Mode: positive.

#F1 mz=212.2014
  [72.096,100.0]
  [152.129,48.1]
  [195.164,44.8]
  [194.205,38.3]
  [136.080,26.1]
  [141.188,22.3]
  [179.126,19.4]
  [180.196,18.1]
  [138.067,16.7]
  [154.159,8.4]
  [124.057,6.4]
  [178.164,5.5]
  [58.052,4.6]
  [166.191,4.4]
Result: Ion formula probably C13H26NO+. Some main peaks are unassigned, so the spectrum may be mixed. Retention 1752 s.

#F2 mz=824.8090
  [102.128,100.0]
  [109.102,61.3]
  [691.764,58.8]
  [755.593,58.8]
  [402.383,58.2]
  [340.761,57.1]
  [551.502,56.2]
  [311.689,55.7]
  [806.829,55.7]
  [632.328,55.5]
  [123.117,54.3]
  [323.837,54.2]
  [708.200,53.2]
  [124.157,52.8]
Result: Ion formula probably C52H106NO5+. Retention 1754 s.

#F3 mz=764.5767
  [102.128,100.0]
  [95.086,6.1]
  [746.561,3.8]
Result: Small ions: 102.128 C6H16N+, 95.086 C7H11+. Retention 1750 s.

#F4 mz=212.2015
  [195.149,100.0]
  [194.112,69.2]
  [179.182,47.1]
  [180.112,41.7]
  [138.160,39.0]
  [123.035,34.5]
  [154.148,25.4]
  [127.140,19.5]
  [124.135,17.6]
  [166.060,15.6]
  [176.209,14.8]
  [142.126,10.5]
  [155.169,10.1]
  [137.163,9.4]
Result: Ion formula probably C13H26NO+. Some main peaks are unassigned, so the spectrum may be mixed. Retention 1760 s.

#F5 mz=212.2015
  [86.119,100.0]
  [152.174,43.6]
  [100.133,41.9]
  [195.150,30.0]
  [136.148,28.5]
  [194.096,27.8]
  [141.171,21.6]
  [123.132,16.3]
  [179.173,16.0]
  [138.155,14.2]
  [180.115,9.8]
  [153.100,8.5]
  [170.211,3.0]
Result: Ion formula probably C13H26NO+. Some main peaks are unassigned, so the spectrum may be mixed. Retention 1768 s.

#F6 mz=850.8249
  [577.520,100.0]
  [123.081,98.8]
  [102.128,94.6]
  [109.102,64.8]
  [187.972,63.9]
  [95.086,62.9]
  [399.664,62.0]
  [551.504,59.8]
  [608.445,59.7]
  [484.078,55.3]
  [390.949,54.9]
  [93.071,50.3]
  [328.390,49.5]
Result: Ion formula probably C54H108NO5+. Retention 1751 s.

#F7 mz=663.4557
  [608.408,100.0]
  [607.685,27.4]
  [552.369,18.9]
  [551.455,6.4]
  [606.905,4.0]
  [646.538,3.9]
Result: Composition C42H64O4P+; not identified further. A better scan would help confirm this. Retention 1757 s.

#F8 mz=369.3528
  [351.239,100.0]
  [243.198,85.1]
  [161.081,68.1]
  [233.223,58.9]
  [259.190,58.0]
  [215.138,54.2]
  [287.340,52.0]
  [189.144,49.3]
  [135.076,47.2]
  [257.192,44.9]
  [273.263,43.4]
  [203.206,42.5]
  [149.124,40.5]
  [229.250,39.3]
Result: Composition C27H45+; not identified further. A better scan would help confirm this. Some main peaks are unassigned, so the spectrum may be mixed. Retention 1759 s.

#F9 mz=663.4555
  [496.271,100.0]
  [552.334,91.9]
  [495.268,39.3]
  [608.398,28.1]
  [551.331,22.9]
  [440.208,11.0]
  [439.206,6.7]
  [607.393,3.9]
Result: [M+H]+ of C42H63O4P, probably Tris(2,4-di-tert-butylphenyl)phosphate, CC(C)(C)c1ccc(OP(=O)(Oc2ccc(C(C)(C)C)cc2C(C)(C)C)Oc2ccc(C(C)(C)C)cc2C(C)(C)C)c(C(C)(C)C)c1. Retention 1767 s.

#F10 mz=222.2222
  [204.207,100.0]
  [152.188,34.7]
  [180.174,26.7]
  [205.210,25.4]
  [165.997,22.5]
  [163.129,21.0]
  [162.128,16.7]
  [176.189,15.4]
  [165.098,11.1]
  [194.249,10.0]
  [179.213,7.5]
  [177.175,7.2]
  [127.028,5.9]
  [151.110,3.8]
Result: Ion formula probably C15H28N+. Another ion of the same compound would help confirm this. Some main peaks are unassigned, so the spectrum may be mixed. Retention 1771 s.

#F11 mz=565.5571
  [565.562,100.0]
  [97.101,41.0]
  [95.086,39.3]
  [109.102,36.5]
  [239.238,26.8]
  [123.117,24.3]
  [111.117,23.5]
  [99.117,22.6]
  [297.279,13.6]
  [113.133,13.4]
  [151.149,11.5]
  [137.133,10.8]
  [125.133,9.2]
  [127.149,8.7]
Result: Formula candidates: C37H73O3+ 0.89. The first would be C37H72O3 as [M+H]+. Under C37H73O3+: peaks explained: 297.279 C19H37O2+, 239.238 C16H31O+, 151.149 C11H19+, 137.133 C10H17+, 127.149 C9H19+, 125.133 C9H17+, 123.117 C9H15+, 113.133 C8H17+, 111.117 C8H15+, 109.102 C8H13+, 99.117 C7H15+, 97.101 C7H13+, 95.086 C7H11+. Retention 1762 s.

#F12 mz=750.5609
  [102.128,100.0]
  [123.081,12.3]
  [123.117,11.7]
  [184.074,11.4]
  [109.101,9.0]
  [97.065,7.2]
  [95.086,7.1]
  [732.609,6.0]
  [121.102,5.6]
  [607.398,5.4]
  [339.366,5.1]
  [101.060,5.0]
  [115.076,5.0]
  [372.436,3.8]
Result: Small ions: 123.117 C9H15+, 123.081 C8H11O+, 121.102 C9H13+, 115.076 C6H11O2+, 109.101 C8H13+, 102.128 C6H16N+, 101.060 C5H9O2+, 95.086 C7H11+. Retention 1757 s.

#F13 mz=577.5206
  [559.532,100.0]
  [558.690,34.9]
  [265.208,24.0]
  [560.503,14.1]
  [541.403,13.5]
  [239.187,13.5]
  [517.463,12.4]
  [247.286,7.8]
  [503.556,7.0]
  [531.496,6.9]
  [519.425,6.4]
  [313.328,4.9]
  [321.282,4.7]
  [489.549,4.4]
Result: Ion formula probably C37H69O4+. A better scan would help confirm this. Some main peaks are unassigned, so the spectrum may be mixed. Retention 1766 s.

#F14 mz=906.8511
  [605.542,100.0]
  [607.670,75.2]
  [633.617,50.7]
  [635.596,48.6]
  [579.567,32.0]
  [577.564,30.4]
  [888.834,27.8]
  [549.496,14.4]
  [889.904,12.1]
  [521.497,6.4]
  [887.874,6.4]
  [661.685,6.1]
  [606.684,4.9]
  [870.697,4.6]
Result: Composition C57H112NO6+; not identified further. Retention 1753 s.

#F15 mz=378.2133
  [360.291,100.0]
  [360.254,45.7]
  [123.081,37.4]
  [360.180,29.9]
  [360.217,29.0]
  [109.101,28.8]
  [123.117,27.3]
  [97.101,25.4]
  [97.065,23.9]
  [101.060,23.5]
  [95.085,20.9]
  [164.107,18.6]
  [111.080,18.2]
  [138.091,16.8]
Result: Ion formula probably C17H32NO8+. This spectrum alone may not be enough to confirm it. Retention 1763 s.
Peak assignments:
95.085: C7H11+
97.065: C6H9O+
97.101: C7H13+
101.060: C5H9O2+
109.101: C8H13+
111.080: C7H11O+
123.081: C8H11O+
123.117: C9H15+
164.107: C10H14NO+
360.180: C17H28O8+•

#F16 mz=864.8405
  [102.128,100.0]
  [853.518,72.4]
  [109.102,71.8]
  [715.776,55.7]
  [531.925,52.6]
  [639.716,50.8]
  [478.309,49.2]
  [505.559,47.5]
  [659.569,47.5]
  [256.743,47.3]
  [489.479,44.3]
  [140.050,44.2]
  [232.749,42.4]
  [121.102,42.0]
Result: Ion formula probably C55H110NO5+. Retention 1761 s.

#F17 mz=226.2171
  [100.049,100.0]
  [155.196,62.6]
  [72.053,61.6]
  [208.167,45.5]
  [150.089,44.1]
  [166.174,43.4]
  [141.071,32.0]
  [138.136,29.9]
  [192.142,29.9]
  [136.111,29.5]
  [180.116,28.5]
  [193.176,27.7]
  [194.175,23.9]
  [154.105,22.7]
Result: Ion formula probably C14H28NO+. A better scan would help confirm this. Some main peaks are unassigned, so the spectrum may be mixed. Retention 1767 s.

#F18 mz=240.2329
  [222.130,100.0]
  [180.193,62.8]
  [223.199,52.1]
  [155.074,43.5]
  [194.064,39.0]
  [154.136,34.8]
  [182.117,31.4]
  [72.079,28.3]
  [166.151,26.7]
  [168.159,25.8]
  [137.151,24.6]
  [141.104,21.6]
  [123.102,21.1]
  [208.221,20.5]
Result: Ion formula probably C15H30NO+. Some main peaks are unassigned, so the spectrum may be mixed. Retention 1761 s.

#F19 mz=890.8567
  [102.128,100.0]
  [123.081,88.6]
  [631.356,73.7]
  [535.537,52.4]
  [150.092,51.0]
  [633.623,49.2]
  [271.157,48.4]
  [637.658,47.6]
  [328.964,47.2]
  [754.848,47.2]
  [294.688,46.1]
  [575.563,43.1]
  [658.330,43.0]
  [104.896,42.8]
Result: Ion formula probably C57H112NO5+. A better scan would help confirm this. Retention 1759 s.

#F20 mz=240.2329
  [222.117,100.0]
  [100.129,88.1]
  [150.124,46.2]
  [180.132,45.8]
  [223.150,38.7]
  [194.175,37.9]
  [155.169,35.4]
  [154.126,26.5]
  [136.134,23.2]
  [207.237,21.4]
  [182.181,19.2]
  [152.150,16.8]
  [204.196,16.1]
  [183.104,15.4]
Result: Ion formula probably C15H30NO+. Some main peaks are unassigned, so the spectrum may be mixed. Retention 1770 s.

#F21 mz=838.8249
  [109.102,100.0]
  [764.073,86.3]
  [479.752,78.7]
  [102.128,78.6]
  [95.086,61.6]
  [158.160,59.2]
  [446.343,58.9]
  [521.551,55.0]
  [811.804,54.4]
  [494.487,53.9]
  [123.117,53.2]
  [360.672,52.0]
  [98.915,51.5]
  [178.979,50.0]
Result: Ion formula probably C53H108NO5+. A better scan would help confirm this. Retention 1764 s.

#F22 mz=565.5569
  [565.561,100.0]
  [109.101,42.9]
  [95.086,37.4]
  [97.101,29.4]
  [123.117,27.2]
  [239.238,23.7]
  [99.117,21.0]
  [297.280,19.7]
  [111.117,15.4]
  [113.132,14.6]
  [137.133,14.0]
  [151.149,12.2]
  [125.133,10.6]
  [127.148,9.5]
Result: Formula candidates: C37H73O3+ 0.87. The first would be C37H72O3 as [M+H]+. Under C37H73O3+: fragments: 297.280 C19H37O2+, 239.238 C16H31O+, 151.149 C11H19+, 137.133 C10H17+, 127.148 C9H19+, 125.133 C9H17+, 123.117 C9H15+, 113.132 C8H17+, 111.117 C8H15+, 109.101 C8H13+, 99.117 C7H15+, 97.101 C7H13+, 95.086 C7H11+. Retention 1770 s.

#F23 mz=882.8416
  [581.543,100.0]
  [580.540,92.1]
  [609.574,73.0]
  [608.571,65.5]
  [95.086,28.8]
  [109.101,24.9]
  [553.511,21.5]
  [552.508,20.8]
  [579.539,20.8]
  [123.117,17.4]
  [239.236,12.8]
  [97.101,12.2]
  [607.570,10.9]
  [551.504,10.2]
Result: Ion formula probably C55H110NO6+. The selected precursor is its M+2 isotope peak. Retention 1748 s.

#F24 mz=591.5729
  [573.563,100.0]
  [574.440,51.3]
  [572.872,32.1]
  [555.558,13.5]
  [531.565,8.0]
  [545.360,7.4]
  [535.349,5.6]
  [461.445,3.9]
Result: Ion formula probably C39H75O3+. Retention 1769 s.
Peak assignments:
573.563: C39H73O2+ (loss of H2O)

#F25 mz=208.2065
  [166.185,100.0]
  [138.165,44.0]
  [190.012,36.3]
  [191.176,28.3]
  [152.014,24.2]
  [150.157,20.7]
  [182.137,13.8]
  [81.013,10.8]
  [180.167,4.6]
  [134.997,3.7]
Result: Ion formula probably C14H26N+. Some main peaks are unassigned, so the spectrum may be mixed. Retention 1767 s.

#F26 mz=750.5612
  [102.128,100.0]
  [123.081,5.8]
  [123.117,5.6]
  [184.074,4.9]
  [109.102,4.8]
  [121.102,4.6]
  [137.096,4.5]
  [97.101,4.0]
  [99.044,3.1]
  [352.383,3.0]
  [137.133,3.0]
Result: Small ions: 123.117 C9H15+, 123.081 C8H11O+, 102.128 C6H16N+. Retention 1769 s.

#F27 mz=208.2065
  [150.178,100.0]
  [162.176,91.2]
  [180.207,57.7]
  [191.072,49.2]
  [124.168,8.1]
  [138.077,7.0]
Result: Ion formula probably C14H26N+. Some main peaks are unassigned, so the spectrum may be mixed. Retention 1756 s.

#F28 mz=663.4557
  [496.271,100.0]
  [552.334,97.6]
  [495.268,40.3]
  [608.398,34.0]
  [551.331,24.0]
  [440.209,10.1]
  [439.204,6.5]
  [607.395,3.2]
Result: [M+H]+ of C42H63O4P, probably Tris(2,4-di-tert-butylphenyl)phosphate, CC(C)(C)c1ccc(OP(=O)(Oc2ccc(C(C)(C)C)cc2C(C)(C)C)Oc2ccc(C(C)(C)C)cc2C(C)(C)C)c(C(C)(C)C)c1. Retention 1756 s.

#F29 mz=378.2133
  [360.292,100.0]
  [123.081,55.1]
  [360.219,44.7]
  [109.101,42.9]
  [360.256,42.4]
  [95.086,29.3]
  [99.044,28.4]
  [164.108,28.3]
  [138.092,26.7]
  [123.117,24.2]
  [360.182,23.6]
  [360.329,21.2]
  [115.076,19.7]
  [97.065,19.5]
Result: Ion formula probably C17H32NO8+. This spectrum alone may not be enough to confirm it. Retention 1773 s.
Peak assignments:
95.086: C7H11+
97.065: C6H9O+
99.044: C5H7O2+
109.101: C8H13+
115.076: C6H11O2+
123.081: C8H11O+
123.117: C9H15+
164.108: C10H14NO+

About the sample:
Source: Homo sapiens
MS platform: LTQ Orbitrap Velos
Treatment: mock infection
Strain: HEK293T-ACE2
Material: cells
Time: 24 h
Dataset: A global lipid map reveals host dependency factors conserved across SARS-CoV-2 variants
